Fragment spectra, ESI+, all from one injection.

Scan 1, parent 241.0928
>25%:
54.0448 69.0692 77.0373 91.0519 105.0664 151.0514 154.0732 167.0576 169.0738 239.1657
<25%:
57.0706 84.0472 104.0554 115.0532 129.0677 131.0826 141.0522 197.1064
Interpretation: Small ions: 69.0692 C5H9+. Candidate ion formulas, none certain: C9H13N4O4+ (score 0.33, explains 64%). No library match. Eluted at 1.7 min.

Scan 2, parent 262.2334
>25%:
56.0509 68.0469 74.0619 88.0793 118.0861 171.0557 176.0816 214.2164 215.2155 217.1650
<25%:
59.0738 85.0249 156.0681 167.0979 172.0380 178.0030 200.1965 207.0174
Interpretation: Small ions: 56.0509 C3H6N+. Formula: undetermined. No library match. Eluted at 1.7 min.

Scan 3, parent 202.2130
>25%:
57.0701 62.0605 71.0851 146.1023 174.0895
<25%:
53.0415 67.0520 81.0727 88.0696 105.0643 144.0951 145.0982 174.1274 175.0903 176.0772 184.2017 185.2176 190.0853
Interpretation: Mass differences fit H2O to 184.2017. Formula: undetermined. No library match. Eluted at 1.7 min.

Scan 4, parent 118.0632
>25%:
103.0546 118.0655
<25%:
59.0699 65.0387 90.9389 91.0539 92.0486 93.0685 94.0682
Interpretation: Small ions: 65.0387 C5H5+. Formula: undetermined. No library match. Eluted at 1.5 min.

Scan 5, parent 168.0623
>25%:
53.0386 [C4H5+] 126.0528 [C4H9NNaO2+ loss of C2H2O] 150.0536 [C6H9NNaO2+ loss of H2O] 168.0634 [C6H11NNaO3+ (precursor)]
<25%:
58.0623 69.0446 70.0660 [C4H8N+ loss of C2H3NaO3] 72.0414 81.0332 [C5H5O+ loss of CH6NNaO2] 86.0579 94.0637 98.0571 [C3H9NNaO+ loss of C3H2O2] 105.0659 108.0392 112.0760 121.0457 122.0624 124.1047
Interpretation: Likely formula C6H11NO3 ([M+Na]+, ion C6H11NNaO3+). Eluted at 1.6 min.

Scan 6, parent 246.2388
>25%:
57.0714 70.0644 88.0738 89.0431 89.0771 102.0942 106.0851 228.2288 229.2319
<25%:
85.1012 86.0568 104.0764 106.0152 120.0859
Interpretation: Mass differences fit H2O to 228.2288. Small ions: 88.0738 C4H10NO+. Formula: undetermined. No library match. Eluted at 1.7 min.

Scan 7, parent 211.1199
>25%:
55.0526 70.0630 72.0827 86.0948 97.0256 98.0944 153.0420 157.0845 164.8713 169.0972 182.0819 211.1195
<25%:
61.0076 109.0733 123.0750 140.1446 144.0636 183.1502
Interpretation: Small ions: 86.0948 C5H12N+, 55.0526 C4H7+. Formula: undetermined. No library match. Eluted at 1.4 min.

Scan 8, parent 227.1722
>25%:
86.0959 [C5H12N+]
<25%:
69.0686 [C5H9+] 87.0991 98.0961 [C6H12N+] 114.0891 154.1600 [C10H20N+ loss of C2H3NO2] 155.1620 182.1520 [C11H20NO+ loss of CH3NO]
Interpretation: [M+H]+ of C12H22N2O2; a weak lead is Cyclo(L-leucyl-leucyl), CC(C)CC1NC(=O)C(CC(C)C)NC1=O or something close to it. Likely class: Carboxylic acids and derivatives. Eluted at 1.4 min.
Chance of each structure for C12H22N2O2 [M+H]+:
Cyclo(L-leucyl-leucyl), CC(C)CC1NC(=O)C(CC(C)C)NC1=O, p=0.50
Cyclo-(Leu-Ile), CCC(C)C1N=C(O)C(CC(C)C)N=C1O, p=0.04
something else, p=0.46

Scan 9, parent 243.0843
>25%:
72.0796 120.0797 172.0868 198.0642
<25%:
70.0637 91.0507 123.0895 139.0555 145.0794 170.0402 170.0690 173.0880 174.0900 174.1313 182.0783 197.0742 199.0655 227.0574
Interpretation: The ion is C12H11N4O2+. This scan alone may not settle the call. Eluted at 1.4 min.

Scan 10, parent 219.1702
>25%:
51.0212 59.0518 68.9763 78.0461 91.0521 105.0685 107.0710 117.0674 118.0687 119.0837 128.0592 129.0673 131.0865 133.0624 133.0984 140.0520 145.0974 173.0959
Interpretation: Formula: undetermined. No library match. Eluted at 1.8 min.

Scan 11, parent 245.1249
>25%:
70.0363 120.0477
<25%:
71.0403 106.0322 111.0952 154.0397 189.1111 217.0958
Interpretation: Ion formula probably C14H17N2O2+. This scan alone may not settle the call. Eluted at 1.3 min.

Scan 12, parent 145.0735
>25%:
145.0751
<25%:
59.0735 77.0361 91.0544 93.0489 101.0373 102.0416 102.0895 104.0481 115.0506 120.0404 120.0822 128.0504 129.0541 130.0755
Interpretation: Mass differences fit C3H2O3 to 59.0735. Small ions: 91.0544 C7H7+. Formula: undetermined. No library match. Eluted at 1.6 min.

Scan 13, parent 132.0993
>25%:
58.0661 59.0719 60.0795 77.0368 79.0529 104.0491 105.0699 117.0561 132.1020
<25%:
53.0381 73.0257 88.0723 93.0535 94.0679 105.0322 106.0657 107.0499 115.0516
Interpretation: Mass differences fit C3H9N to 73.0257. Small ions: 60.0795 C3H10N+. Formula: undetermined. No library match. Eluted at 1.8 min.

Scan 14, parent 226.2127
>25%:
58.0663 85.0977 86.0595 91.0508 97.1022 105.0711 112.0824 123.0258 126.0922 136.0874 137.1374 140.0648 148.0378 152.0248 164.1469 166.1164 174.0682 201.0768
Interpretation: Formula: undetermined. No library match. Eluted at 1.8 min.

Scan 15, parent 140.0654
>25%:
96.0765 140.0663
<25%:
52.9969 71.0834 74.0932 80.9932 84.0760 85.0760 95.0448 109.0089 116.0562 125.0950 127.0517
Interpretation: Mass differences fit CO2 to 96.0765. Formula: undetermined. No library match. Eluted at 1.5 min.

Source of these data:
Organism: Antarctic bacteria
MS platform: Agilent QTOF
Treatment: sodium nitroprusside (SNP)
Medium: R2YE
Data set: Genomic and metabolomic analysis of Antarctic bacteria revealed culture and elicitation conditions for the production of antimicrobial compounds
Tags: Metabolome, Antarctic, Bacteria
Accession: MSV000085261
